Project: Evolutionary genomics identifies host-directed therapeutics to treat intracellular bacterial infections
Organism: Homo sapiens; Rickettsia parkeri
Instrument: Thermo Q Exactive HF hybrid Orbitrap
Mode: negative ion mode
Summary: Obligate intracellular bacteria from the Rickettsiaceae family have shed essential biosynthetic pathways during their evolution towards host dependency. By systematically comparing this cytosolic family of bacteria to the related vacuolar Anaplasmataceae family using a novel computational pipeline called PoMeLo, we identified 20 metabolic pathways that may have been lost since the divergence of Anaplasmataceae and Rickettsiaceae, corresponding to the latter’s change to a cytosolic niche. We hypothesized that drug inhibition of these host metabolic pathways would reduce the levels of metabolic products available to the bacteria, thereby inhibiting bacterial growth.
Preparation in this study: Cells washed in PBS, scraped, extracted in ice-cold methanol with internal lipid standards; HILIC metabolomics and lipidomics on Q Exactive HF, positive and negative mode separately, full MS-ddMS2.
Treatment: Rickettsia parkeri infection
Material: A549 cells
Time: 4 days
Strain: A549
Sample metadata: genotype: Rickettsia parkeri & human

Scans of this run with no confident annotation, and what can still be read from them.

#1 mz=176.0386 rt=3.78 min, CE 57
strong (>30%): 98.0247 [C4H4NO2- loss of C2H6OS] 128.0351 [C5H6NO3- loss of CH4S] 176.0384 [precursor]
medium (5-30%): 65.9230 70.0300 [C3H4NO-] 73.0291 [C3H5O2-] 84.0454 [C4H6NO- loss of C2H4O2S] 88.9584 92.9956 117.0193 118.0227 122.9724
What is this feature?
Likely N-formyl-l-methionine, CSCCC(NC=O)C(=O)O (C6H11NO3S, [M-H]-). Confidence 0.72.
Possible structures for C6H11NO3S [M-H]- (probability): N-formyl-l-methionine, CSCCC(NC=O)C(=O)O: 0.72; something else: 0.28

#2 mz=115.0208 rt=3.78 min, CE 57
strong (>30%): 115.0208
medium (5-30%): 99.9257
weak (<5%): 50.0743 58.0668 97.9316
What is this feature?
Reads as inorganic or metal-containing ion. Confidence 0.65.

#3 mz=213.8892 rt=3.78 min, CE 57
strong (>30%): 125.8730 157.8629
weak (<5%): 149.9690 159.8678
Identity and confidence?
Reads as inorganic or metal-containing ion. Confidence 0.65.

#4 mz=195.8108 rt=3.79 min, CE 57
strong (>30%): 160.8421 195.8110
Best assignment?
Reads as inorganic or metal-containing ion. A better scan would help confirm this. Confidence 0.78.

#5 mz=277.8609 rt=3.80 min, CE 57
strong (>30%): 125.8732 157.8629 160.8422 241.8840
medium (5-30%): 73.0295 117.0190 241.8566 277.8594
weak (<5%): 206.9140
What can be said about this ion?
Reads as inorganic or metal-containing ion. Confidence 0.80.

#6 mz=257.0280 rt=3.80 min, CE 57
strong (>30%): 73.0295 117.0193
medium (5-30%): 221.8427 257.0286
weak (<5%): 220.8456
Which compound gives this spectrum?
Not annotated.

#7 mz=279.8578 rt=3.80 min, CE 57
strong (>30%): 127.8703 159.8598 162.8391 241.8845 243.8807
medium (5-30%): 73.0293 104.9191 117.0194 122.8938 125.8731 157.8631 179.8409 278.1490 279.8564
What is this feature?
Reads as inorganic or metal-containing ion. Confidence 0.80.

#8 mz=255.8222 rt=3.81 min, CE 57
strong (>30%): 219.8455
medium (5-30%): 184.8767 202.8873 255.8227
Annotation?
Reads as inorganic or metal-containing ion. Confidence 0.80.
